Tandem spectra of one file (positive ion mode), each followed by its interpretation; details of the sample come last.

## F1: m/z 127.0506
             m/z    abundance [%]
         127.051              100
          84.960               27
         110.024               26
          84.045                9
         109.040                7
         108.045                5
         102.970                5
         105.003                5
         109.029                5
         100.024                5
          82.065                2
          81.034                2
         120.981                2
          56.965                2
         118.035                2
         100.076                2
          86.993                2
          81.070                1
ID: [M+H]+ of C5H6N2O2, probably Thymine, Cc1cnc(O)nc1O. Observed at 30 s.

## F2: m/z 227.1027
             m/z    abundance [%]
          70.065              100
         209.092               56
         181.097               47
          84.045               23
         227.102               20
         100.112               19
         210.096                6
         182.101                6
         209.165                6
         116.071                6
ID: Likely Cyclo(Pro-Glu), O=C(O)CCC1NC(=O)C2CCCN2C1=O or a close isomer (C10H14N2O4, [M+H]+). Observed at 30 s.
Possible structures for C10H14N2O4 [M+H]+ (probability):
  Cyclo(Pro-Glu), O=C(O)CCC1NC(=O)C2CCCN2C1=O 73%
  something else 27%
Fragment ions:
  227.102 C10H15N2O4+ precursor
  209.092 C10H13N2O3+ (H2O lost)
  181.097 C9H13N2O2+ (CH2O2 lost)
  116.071 C5H10NO2+ (C5H5NO2 lost)
  84.045 C4H6NO+ (C6H9NO3 lost)
  70.065 C4H8N+ (C6H7NO4 lost)

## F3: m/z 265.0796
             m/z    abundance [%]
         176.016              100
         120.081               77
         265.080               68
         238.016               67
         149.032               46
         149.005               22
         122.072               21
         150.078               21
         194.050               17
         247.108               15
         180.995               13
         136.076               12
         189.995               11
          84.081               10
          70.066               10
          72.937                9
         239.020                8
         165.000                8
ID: Composition C10H14N2NaO5+; not identified further. Observed at 31 s.

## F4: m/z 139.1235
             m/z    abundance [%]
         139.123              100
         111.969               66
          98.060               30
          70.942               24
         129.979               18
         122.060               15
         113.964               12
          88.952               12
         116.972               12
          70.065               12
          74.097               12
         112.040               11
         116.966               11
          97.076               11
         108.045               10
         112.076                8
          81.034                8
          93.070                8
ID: Best ion formula, uncertain: C8H15N2+. This spectrum alone may not be enough to confirm it. Some main peaks are unassigned, so the spectrum may be mixed. Observed at 32 s.

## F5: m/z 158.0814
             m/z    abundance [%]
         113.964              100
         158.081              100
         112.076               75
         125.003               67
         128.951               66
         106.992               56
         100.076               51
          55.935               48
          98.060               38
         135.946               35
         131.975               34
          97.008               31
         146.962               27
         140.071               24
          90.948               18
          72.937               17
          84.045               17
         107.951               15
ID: Ion C7H12NO3+, likely [M+H]+ of C7H11NO3; structure open. Some main peaks are unassigned, so the spectrum may be mixed. Observed at 33 s.

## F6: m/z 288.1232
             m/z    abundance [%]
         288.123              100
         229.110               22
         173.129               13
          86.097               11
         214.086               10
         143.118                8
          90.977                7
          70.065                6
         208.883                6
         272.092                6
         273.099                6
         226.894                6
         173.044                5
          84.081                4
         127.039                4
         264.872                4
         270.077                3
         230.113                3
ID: Best ion formula, uncertain: C16H18NO4+. Observed at 34 s.

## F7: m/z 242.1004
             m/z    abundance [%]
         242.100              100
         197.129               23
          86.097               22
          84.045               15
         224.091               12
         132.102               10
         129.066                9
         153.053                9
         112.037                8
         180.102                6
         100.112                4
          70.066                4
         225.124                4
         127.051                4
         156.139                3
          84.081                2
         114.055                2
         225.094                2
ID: Composition C9H17NNaO5+; not identified further. Observed at 34 s.
Fragment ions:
  242.100 C9H17NNaO5+ precursor
  153.053 C6H10NaO3+ (C3H7NO2 lost)
  132.102 C6H14NO2+ (C3H3NaO3 lost)
  114.055 C5H8NO2+ (C4H9NaO3 lost)
  112.037 C3H7NNaO2+ (C6H10O3 lost)
  100.112 C6H14N+ (C3H3NaO5 lost)
  86.097 C5H12N+ (C4H5NaO5 lost)
  84.081 C5H10N+ (C4H7NaO5 lost)
  84.045 C4H6NO+ (C5H11NaO4 lost)
  70.066 C4H8N+ (C5H9NaO5 lost)

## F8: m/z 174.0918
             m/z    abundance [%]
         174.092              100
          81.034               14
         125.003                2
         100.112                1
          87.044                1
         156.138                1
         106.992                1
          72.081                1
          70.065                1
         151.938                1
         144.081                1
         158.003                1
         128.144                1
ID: Best ion formula, uncertain: C11H12NO+. Observed at 35 s.
Fragment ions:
  174.092 C11H12NO+ precursor
  144.081 C10H10N+ (CH2O lost)
  81.034 C5H5O+ (C6H7N lost)
  70.065 C4H8N+ (C7H4O lost)

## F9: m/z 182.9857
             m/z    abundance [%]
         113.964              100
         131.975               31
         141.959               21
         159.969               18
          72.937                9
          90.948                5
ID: Likely inorganic or metal-containing ion. Observed at 35 s.

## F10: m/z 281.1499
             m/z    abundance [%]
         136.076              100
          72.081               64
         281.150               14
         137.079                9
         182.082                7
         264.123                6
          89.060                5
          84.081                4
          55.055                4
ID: Tentatively Val-Tyr, CC(C)C(N)C(=O)NC(Cc1ccc(O)cc1)C(=O)O or a related isomer (C14H20N2O4, [M+H]+). Observed at 36 s.
Possible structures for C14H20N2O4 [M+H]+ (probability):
  Val-Tyr, CC(C)C(N)C(=O)NC(Cc1ccc(O)cc1)C(=O)O 22%
  Tyrosyl-Valine, CC(C)C(NC(=O)C(N)Cc1ccc(O)cc1)C(=O)O 5%
  something else 73%
Fragment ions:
  281.150 C14H21N2O4+ precursor
  264.123 C14H18NO4+ (NH3 lost)
  182.082 C9H12NO3+ (C5H9NO lost)
  136.076 C8H10NO+ (C6H11NO3 lost)
  84.081 C5H10N+ (C9H11NO4 lost)
  72.081 C4H10N+
  55.055 C4H7+

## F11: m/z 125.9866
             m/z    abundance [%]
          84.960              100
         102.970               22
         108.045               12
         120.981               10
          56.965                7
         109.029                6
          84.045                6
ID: Likely calcium adduct ion: CaC3H4NO2+. Observed at 36 s.

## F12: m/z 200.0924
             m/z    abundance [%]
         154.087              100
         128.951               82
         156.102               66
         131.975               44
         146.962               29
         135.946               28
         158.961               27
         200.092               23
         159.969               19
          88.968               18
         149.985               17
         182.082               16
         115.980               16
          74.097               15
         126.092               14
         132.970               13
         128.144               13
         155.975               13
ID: Best ion formula, uncertain: C9H14NO4+. This scan alone may not settle the call. Some main peaks are unassigned, so the spectrum may be mixed. Observed at 37 s.

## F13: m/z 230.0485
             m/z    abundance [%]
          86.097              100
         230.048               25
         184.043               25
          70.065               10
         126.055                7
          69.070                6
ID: Composition C9H12NO4S+; not identified further. This scan alone may not settle the call. Observed at 38 s.

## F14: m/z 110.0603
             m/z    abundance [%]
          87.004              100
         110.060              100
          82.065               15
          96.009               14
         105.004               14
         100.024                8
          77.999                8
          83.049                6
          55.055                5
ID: Best ion formula, uncertain: C6H8NO+. This scan alone may not settle the call. Some main peaks are unassigned, so the spectrum may be mixed. Observed at 38 s.

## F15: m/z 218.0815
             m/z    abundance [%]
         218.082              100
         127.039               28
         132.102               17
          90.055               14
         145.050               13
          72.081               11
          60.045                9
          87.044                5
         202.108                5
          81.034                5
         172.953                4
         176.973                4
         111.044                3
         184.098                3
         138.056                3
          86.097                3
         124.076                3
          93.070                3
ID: Best ion formula, uncertain: C12H12NO3+. This ion alone may not settle the call. Observed at 39 s.

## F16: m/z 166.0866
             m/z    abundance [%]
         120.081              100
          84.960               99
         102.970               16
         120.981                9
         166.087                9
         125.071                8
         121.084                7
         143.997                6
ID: [M+H]+ of C9H11NO2, probably Phenylalanine, NC(Cc1ccccc1)C(=O)O. Some main peaks are unassigned, so the spectrum may be mixed. Observed at 39 s.

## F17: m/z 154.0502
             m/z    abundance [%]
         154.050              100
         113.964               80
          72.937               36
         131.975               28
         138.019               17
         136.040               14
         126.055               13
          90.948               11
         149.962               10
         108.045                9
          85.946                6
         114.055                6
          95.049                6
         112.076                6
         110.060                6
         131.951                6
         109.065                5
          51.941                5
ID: Ion C7H8NO3+, likely [M+H]+ of C7H7NO3; structure open. Observed at 39 s.

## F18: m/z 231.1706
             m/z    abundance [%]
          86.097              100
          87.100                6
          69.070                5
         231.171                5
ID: Tentatively H-Ile-Val-OH, CCC(C)C(N)C(=O)NC(C(=O)O)C(C)C or a related isomer (C11H22N2O3, [M+H]+). Observed at 40 s.
Possible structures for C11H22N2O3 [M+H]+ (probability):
  H-Ile-Val-OH, CCC(C)C(N)C(=O)NC(C(=O)O)C(C)C 52%
  Leucylvaline, CC(C)CC(N)C(=O)NC(C(=O)O)C(C)C 6%
  something else 42%
Fragment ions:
  231.171 C11H23N2O3+ precursor
  86.097 C5H12N+ (C6H11NO3 lost)
  69.070 C5H9+ (C6H14N2O3 lost)

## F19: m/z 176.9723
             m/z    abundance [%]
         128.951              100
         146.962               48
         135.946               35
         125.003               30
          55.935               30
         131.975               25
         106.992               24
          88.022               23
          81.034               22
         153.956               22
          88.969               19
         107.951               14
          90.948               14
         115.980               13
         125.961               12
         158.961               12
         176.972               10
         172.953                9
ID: Likely inorganic or metal-containing ion. Observed at 40 s.

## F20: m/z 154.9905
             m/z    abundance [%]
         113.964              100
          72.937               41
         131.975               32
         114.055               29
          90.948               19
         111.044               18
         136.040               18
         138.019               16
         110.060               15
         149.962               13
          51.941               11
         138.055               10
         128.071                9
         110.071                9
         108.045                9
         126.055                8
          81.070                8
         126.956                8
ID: Likely iron adduct ion: FeC4H7N2O+. Observed at 41 s.

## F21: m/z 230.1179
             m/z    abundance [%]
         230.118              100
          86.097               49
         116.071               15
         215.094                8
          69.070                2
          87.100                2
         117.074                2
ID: Ion C14H16NO2+, likely [M+H]+ of C14H15NO2; structure open. Observed at 42 s.

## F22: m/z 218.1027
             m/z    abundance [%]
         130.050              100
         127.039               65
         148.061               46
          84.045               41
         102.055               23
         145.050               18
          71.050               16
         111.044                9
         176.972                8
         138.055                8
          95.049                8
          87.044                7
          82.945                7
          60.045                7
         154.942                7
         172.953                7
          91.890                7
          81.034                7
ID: [M+H]+ of C9H15NO5; best candidate, uncertain: 2-(butanoylamino)pentanedioic acid, CCCC(=O)NC(CCC(=O)O)C(=O)O. Observed at 43 s.
Possible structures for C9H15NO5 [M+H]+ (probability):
  2-(butanoylamino)pentanedioic acid, CCCC(=O)NC(CCC(=O)O)C(=O)O 63%
  something else 37%
Fragment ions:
  148.061 C5H10NO4+ (C4H6O lost)
  145.050 C6H9O4+ (C3H7NO lost)
  138.055 C7H8NO2+ (C2H8O3 lost)
  130.050 C5H8NO3+ (C4H8O2 lost)
  127.039 C6H7O3+ (C3H9NO2 lost)
  111.044 C6H7O2+ (C3H9NO3 lost)
  102.055 C4H8NO2+ (C5H8O3 lost)
  95.049 C6H7O+ (C3H9NO4 lost)
  87.044 C4H7O2+ (C5H9NO3 lost)
  84.045 C4H6NO+ (C5H10O4 lost)
  81.034 C5H5O+ (C4H11NO4 lost)
  71.050 C4H7O+ (C5H9NO4 lost)
  60.045 C2H6NO+ (C7H10O4 lost)

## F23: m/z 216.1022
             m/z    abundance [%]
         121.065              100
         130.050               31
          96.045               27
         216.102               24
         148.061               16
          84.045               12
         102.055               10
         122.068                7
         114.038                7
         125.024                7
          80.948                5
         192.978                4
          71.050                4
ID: Best ion formula, uncertain: C13H14NO2+. Observed at 45 s.
Fragment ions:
  216.102 C13H14NO2+ precursor
  121.065 C8H9O+ (C5H5NO lost)
  102.055 C4H8NO2+ (C9H6 lost)
  96.045 C5H6NO+ (C8H8O lost)
  84.045 C4H6NO+ (C9H8O lost)
  71.050 C4H7O+ (C9H7NO lost)

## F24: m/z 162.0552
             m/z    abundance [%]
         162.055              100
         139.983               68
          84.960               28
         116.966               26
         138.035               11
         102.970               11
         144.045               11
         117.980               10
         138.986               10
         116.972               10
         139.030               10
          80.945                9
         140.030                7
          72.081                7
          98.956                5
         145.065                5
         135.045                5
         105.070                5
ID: Best ion formula, uncertain: C9H8NO2+. Some main peaks are unassigned, so the spectrum may be mixed. Observed at 46 s.

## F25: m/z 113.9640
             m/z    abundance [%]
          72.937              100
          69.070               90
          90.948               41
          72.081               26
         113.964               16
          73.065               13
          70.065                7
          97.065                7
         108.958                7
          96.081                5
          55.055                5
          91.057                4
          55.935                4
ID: Likely iron adduct ion: FeC2H4NO+. This scan alone may not settle the call. Observed at 48 s.

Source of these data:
Organism: Homo sapiens
Instrument: Q Exactive
Preparation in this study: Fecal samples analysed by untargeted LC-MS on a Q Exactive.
Clinical group: inflammatory bowel disease
Material: feces
Study: IBD Stool Samples Metabolomics
Keywords: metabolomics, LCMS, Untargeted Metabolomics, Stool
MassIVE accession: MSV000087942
